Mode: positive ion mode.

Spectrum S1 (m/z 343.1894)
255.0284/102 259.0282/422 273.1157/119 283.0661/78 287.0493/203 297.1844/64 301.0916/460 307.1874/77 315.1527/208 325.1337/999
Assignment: The ion is C21H27O4+. This scan alone may not settle the call. Some main peaks are unassigned, so the spectrum may be mixed. tR 180 s.

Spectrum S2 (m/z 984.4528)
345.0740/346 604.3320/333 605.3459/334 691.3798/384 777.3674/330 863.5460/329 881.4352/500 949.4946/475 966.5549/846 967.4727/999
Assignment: Ion formula probably C44H72NO23+. The selected precursor is its M+2 isotope peak. tR 147 s.

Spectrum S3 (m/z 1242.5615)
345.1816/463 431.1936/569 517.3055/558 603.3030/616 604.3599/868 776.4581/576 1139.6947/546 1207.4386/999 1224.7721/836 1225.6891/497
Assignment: Ion formula probably C56H90NO29+. The selected precursor is its M+2 isotope peak. tR 147 s.

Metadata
Source given for the study: soil microbial community
Acquired on: LTQ Orbitrap Velos Pro
Preparation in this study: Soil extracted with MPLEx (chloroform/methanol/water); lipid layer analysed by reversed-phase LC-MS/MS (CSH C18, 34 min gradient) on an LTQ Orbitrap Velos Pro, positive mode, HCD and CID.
Sample metadata: time: 90 min after wet-up; method: LC-MS/MS positive mode, reversed-phase lipidomics; material: arid grassland soil; treatment: rewetting with water to 19% gravimetric water
Study: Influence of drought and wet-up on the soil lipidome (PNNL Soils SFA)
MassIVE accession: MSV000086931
